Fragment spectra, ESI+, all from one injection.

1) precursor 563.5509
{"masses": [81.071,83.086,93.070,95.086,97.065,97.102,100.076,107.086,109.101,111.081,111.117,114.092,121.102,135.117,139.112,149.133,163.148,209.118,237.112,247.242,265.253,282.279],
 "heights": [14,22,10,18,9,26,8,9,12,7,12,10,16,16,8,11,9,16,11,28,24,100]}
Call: Composition C36H71N2O2+; not identified further. This scan alone may not settle the call. Retention time: 11.2 min.
Fragment ions: m/z 282.279 C18H36NO+; m/z 265.253 C18H33O+; m/z 247.242 C18H31+; m/z 163.148 C12H19+; m/z 149.133 C11H17+; m/z 139.112 C9H15O+; m/z 135.117 C10H15+; m/z 121.102 C9H13+; m/z 114.092 C6H12NO+; m/z 111.117 C8H15+; m/z 111.081 C7H11O+; m/z 109.101 C8H13+; m/z 107.086 C8H11+; m/z 100.076 C5H10NO+; m/z 97.102 C7H13+; m/z 97.065 C6H9O+; m/z 95.086 C7H11+; m/z 93.070 C7H9+; m/z 83.086 C6H11+; m/z 81.071 C6H9+

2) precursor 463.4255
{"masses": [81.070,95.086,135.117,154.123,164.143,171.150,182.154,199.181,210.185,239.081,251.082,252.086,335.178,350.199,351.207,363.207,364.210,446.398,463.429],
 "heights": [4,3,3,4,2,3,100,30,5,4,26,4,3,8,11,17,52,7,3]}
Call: Ion formula probably C29H55N2O2+. Retention time: 11.6 min.
Fragment ions: m/z 463.429 precursor; m/z 210.185 C13H24NO+; m/z 199.181 C11H23N2O+; m/z 182.154 C11H20NO+

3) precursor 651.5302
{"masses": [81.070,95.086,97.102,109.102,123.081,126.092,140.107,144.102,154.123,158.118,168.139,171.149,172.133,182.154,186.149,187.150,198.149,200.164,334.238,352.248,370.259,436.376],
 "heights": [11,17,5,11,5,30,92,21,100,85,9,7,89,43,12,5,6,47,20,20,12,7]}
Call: Ion formula probably C38H71N2O6+. Retention time: 11.2 min.
Fragment ions: m/z 370.259 C20H36NO5+; m/z 334.238 C20H32NO3+; m/z 200.164 C11H22NO2+; m/z 198.149 C11H20NO2+; m/z 186.149 C10H20NO2+; m/z 182.154 C11H20NO+; m/z 172.133 C9H18NO2+; m/z 171.149 C9H19N2O+; m/z 168.139 C10H18NO+; m/z 158.118 C8H16NO2+; m/z 154.123 C9H16NO+; m/z 144.102 C7H14NO2+; m/z 140.107 C8H14NO+; m/z 126.092 C7H12NO+; m/z 123.081 C8H11O+; m/z 109.102 C8H13+; m/z 97.102 C7H13+; m/z 95.086 C7H11+; m/z 81.070 C6H9+

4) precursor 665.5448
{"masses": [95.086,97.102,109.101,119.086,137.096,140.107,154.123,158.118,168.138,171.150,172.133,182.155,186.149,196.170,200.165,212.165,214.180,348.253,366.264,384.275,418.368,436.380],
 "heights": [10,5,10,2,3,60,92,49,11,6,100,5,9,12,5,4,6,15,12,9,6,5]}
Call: By mass alone: 171.150 C9H19N2O+, 158.118 C8H16NO2+, 154.123 C9H16NO+, 140.107 C8H14NO+, 109.101 C8H13+, 95.086 C7H11+. Candidate ion formulas, none certain: C39H73N2O6+ 0.09. Retention time: 11.2 min.

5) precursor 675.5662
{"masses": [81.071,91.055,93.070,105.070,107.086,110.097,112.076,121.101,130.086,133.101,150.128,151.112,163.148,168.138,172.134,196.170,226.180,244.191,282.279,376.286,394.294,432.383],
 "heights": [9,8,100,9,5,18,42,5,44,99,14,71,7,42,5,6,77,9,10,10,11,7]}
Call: By mass alone: 172.134 C9H18NO2+, 163.148 C12H19+, 151.112 C10H15O+, 150.128 C10H16N+, 133.101 C10H13+, 130.086 C6H12NO2+, 121.101 C9H13+, 112.076 C6H10NO+, 110.097 C7H12N+, 107.086 C8H11+, 105.070 C8H9+, 93.070 C7H9+, 91.055 C7H7+. Retention time: 11.7 min.

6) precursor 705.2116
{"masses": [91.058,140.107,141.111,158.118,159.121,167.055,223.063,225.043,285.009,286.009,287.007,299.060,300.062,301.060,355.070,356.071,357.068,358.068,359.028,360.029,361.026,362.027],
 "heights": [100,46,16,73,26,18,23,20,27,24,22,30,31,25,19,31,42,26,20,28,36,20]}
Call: Candidate ion formulas, none certain: C33H38FN2O12S+ 0.81. Assuming C33H38FN2O12S+: fragments: 301.060 C9H17O9S+, 225.043 C7H13O6S+, 167.055 C5H11O6+, 158.118 C8H16NO2+, 140.107 C8H14NO+, 91.058 C4H11S+. Retention time: 11.8 min.

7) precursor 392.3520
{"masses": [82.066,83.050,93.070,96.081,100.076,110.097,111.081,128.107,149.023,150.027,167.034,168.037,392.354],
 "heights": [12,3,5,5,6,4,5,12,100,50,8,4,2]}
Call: Ion formula probably C25H46NO2+. This scan alone may not settle the call. Much of the strong signal is not assigned to this ion. Retention time: 11.7 min.

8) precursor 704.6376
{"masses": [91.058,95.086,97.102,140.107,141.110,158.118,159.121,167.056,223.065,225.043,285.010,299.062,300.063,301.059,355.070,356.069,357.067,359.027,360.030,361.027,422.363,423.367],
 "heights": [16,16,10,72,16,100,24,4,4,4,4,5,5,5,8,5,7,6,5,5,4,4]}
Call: Candidate ion formulas, none certain: C45H86NO2S+ 0.52. Assuming C45H86NO2S+: assigned ions: 158.118 C8H16NO2+, 97.102 C7H13+, 95.086 C7H11+, 91.058 C4H11S+. Retention time: 11.9 min.

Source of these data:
Source given for the study: environmental samples
MS platform: Q Exactive
Preparation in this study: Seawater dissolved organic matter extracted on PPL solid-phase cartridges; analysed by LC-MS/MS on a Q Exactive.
Study design: Coastal seawater dissolved organic matter extracted by solid phase (PPL) from Hawaii sites was profiled by non-targeted LC-MS/MS. Samples come from two surveys (SMART and MBHUI) with blanks and QC runs.
Extract: PPL solid phase extraction
Material: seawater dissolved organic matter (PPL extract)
Setting: coastal survey (MBHUI)
Data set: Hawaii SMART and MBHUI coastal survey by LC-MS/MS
